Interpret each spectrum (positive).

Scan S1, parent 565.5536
strong (>30%): 95.0853 [C7H11+] 97.1011 [C7H13+] 109.1011 [C8H13+] 111.1168 [C8H15+] 123.1169 [C9H15+] 239.2372 [C16H31O+] 282.2794 299.3059 310.3106 327.3371
medium (5-30%): 125.1326 [C9H17+] 137.1325 [C10H17+] 151.1483 [C11H19+] 159.1382 [C9H19O2+] 257.2482 [C16H33O2+] 281.2957 297.2786 [C19H37O2+] 309.3277
Identity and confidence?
Tentative composition C37H73O3+. This ion alone may not settle the call. RT = 65.3 min

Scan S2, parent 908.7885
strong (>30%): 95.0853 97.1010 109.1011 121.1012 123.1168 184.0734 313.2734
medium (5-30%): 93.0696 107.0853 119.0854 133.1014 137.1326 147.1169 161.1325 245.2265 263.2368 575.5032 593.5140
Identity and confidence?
Low-mass fragments fit 161.1325 C12H17+, 147.1169 C11H15+, 137.1326 C10H17+, 133.1014 C10H13+, 123.1168 C9H15+, 121.1012 C9H13+, 119.0854 C9H11+, 109.1011 C8H13+, 107.0853 C8H11+, 97.1010 C7H13+, 95.0853 C7H11+, 93.0696 C7H9+. Formula: undetermined. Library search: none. RT = 65.3 min

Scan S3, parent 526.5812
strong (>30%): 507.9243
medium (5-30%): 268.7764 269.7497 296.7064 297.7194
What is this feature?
Likely inorganic or metal-containing ion. RT = 65.4 min

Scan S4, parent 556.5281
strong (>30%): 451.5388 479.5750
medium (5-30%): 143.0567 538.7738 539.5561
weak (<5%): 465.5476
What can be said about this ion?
Tentative composition C34H70NO4+. Much of the strong signal is not assigned to this ion. RT = 65.5 min

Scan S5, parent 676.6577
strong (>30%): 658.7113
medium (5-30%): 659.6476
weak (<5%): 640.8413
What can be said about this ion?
Ion formula C44H86NO3+; adduct and structure open. A better scan would help confirm this. RT = 65.5 min

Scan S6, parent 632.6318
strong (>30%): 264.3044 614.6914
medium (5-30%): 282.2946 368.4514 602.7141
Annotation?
Ion formula C42H82NO2+; adduct and structure open. A better scan would help confirm this. Much of the strong signal is not assigned to this ion. RT = 65.5 min

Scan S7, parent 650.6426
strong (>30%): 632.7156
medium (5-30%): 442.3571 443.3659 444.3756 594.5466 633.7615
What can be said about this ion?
Ion formula C42H84NO3+; adduct and structure open. A better scan would help confirm this. RT = 65.5 min

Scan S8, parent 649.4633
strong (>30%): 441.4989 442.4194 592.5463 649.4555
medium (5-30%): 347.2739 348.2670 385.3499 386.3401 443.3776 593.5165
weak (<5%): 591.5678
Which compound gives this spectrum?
Tentative composition C42H64O3P+. What was isolated is the M+2 isotope of that ion. RT = 65.6 min

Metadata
Organism: Homo sapiens
Acquired on: LTQ Orbitrap Velos
Sample metadata: material: Calu-3 2B4 cells; treatment: MERS-CoV delta4b mutant infection; time: 18 hours; method: lipidomics, positive mode
Title: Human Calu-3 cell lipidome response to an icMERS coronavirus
